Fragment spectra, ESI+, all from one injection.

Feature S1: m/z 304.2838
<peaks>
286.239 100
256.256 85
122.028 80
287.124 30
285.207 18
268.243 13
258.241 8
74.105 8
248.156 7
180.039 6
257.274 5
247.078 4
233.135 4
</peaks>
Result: The ion is C17H38NO3+. This scan alone may not settle the call. Some main peaks are unassigned, so the spectrum may be mixed. Elutes at 17.9 min.

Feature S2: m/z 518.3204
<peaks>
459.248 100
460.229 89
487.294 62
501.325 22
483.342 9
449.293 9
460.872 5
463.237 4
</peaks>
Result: Tentatively the lipid LPC 16:0 (C24H50NO7P, [M+Na]+). Some main peaks are unassigned, so the spectrum may be mixed. Elutes at 17.9 min.

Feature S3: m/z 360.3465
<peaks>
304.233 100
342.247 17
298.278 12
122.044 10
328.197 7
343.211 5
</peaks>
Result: Tentative composition C21H46NO3+. This scan alone may not settle the call. Some main peaks are unassigned, so the spectrum may be mixed. Elutes at 18.4 min.

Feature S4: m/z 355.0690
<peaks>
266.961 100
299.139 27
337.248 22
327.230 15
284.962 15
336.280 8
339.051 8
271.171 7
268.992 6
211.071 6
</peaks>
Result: Likely siloxane background ion. This scan alone may not settle the call. Elutes at 18.2 min.

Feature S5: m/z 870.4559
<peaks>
135.080 100 (C9H11O+)
325.180 65 (C21H25O3+)
285.148 52 (C18H21O3+)
569.289 25 (C36H41O6+)
173.096 20 (C12H13O+)
609.320 18 (C39H45O6+)
133.065 12 (C9H9O+)
191.107 8 (C12H15O2+)
457.237 5 (C30H33O4+)
</peaks>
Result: Ion C54H64NO9+, likely [M+NH4]+ of C54H60O9; structure open. Likely class: Benzene and substituted derivatives. Elutes at 17.6 min.
Candidates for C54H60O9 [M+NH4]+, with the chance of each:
- 16% CC1(C)c2ccc(cc2)OCC(O)COc2ccc(cc2)C(C)(C)c2ccc(cc2)OCC(O)COc2ccc(cc2)C(C)(C)c2ccc(cc2)OCC(O)COc2ccc1cc2
- 6% CC(C)(c1ccc(O)cc1)c1ccc(OCC(O)COc2ccc(C(C)(C)c3ccc(OCC(O)COc4ccc(C(C)(C)c5ccc(OCC6CO6)cc5)cc4)cc3)cc2)cc1 (in silico)
- 3% C=C(C)c1ccccc1OCC(O)COc1ccc(C(C)(C)c2ccc(OCC(O)COc3ccc(C(C)(C)c4ccc(OCC(O)COc5ccccc5)cc4)cc3)cc2)cc1 (in silico)
- 75% none of these

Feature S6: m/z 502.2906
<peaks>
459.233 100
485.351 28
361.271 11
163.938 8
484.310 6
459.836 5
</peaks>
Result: The ion is C23H46NNaO7P+. This scan alone may not settle the call. Elutes at 18.2 min.

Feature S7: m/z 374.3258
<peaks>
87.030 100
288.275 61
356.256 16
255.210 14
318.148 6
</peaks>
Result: Tentative composition C21H44NO4+. This scan alone may not settle the call. Elutes at 18.0 min.

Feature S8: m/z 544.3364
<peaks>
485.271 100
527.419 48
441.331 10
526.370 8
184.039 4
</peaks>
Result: Tentative composition C26H52NNaO7P+. Some main peaks are unassigned, so the spectrum may be mixed. Elutes at 18.5 min.

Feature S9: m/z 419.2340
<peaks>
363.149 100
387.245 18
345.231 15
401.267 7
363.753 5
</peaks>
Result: Tentative composition C24H36O4P+. May be an in-source fragment. Some main peaks are unassigned, so the spectrum may be mixed. Elutes at 18.1 min.

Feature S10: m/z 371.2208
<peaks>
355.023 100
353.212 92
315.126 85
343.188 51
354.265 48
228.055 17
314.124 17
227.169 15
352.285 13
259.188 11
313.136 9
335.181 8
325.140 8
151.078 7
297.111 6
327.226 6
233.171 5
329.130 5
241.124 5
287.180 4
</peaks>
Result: Tentative composition C23H31O4+. Some main peaks are unassigned, so the spectrum may be mixed. Elutes at 17.7 min.

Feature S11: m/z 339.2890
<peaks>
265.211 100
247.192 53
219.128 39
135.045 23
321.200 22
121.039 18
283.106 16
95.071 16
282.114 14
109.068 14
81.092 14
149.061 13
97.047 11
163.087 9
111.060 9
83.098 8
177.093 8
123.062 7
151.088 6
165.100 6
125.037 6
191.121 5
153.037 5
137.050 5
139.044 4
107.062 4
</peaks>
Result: The ion is C21H39O3+. This scan alone may not settle the call. Some main peaks are unassigned, so the spectrum may be mixed. Elutes at 18.2 min.

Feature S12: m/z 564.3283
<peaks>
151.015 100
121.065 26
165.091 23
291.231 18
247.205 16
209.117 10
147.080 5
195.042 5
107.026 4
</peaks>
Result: Ranked ion formulas (unconfirmed): C27H51NO9P+ 0.81. Top candidate: [M+H]+ of C27H50NO9P. Assuming C27H51NO9P+: peaks explained: 291.231 C19H31O2+, 247.205 C17H27O+, 209.117 C12H17O3+, 195.042 C6H12O5P+, 165.091 C10H13O2+, 151.015 C4H8O4P+, 147.080 C10H11O+, 121.065 C8H9O+. Elutes at 17.8 min.

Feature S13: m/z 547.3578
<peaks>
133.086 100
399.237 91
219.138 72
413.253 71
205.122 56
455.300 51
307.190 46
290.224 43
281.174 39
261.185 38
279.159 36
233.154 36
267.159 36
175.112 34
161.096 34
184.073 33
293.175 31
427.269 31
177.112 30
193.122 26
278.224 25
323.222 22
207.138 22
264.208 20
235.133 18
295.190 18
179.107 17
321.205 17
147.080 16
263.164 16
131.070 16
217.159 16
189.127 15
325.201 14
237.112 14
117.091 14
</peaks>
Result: Small ions: 133.086 C6H13O3+, 131.070 C6H11O3+, 117.091 C6H13O2+. Possible markers: 133.086 (polyethylene glycol unit). Ranked ion formulas (unconfirmed): C27H51N2O9+ 0.35. Elutes at 18.0 min.

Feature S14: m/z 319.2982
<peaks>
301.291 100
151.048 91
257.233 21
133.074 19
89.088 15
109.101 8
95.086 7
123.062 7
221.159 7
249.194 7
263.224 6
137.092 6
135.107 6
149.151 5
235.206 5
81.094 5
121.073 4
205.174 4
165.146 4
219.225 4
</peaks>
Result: Tentative composition C22H39O+. This scan alone may not settle the call. Some main peaks are unassigned, so the spectrum may be mixed. Elutes at 18.4 min.

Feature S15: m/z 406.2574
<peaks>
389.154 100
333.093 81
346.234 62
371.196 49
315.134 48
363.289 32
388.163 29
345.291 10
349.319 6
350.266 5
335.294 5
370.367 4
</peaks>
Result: Tentative composition C23H36NO5+. This scan alone may not settle the call. Some main peaks are unassigned, so the spectrum may be mixed. Elutes at 17.6 min.

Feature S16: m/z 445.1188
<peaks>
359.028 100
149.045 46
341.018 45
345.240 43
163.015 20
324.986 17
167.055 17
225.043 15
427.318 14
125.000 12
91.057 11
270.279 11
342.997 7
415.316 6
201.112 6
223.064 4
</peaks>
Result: Likely siloxane background ion. Elutes at 18.3 min.

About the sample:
Sample origin: Homo sapiens
Mass spectrometer: LTQ Orbitrap Velos
Preparation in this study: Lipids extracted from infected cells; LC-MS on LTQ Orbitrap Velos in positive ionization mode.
Sample metadata: strain: 2B4; material: cells; treatment: icSARS-CoV delta ORF6 mutant infection; time: 0 h post-infection; dose: MOI 5; method: lipidomics, positive ionization, LTQ Orbitrap Velos
Data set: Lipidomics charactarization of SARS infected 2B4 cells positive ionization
Keywords: proteomics
